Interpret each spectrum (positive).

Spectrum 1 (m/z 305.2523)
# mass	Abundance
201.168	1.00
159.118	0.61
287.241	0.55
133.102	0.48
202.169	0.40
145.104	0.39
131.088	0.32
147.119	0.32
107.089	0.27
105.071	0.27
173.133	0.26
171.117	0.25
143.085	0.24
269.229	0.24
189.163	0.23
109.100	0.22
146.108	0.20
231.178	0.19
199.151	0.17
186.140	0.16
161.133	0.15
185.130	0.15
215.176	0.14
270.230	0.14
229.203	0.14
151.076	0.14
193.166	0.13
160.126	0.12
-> Neutral losses: H2O to 287.241. Retention 10.5 min.

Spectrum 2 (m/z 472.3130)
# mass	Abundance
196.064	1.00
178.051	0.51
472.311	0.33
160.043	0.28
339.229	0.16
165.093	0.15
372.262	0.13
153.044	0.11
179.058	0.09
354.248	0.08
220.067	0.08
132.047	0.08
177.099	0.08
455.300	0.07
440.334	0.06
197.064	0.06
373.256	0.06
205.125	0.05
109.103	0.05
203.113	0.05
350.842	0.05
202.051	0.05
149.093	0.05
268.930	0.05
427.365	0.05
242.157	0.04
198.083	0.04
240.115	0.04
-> Tentative composition C21H46NO10+. The call may need more than this one scan. Much of the strong signal is not assigned to this ion. Retention 10.5 min.

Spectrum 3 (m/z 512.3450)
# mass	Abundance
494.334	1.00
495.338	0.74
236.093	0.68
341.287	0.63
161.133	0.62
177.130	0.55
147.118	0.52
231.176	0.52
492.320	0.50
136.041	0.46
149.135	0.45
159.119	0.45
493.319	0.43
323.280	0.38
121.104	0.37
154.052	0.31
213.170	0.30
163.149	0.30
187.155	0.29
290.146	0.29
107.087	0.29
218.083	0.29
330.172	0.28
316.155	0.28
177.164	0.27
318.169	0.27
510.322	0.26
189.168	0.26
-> Neutral losses: H2O to 494.334. Small ions: 163.149 C12H19+, 161.133 C12H17+, 147.118 C11H15+. Retention 10.6 min.

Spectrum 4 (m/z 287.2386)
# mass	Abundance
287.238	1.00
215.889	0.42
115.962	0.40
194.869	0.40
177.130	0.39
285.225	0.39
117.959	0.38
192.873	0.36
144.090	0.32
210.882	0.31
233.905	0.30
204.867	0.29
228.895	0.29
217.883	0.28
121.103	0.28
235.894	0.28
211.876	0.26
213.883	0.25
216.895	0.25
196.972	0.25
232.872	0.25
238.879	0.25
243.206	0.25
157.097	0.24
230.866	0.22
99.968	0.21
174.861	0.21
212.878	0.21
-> Tentative composition C20H31O+. This scan alone may not settle the call. Much of the strong signal is not assigned to this ion. Retention 13.5 min.

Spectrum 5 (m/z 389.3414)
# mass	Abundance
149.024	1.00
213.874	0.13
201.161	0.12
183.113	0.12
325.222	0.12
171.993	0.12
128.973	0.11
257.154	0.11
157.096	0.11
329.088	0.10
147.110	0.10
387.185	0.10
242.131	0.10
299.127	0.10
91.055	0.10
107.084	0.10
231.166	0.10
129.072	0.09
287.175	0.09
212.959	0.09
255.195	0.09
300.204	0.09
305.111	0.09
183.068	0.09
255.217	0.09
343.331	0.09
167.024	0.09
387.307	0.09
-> Small ions: 91.055 C7H7+. Retention 13.6 min.

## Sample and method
Organism: Homo sapiens
Instrument: maXis
Study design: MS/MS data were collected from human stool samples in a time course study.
Method: maXis instrument, MS/MS
Material: stool
Data set: Human Stool Study from Human Stool
Keywords: Human, Time Course, Stool
Accession: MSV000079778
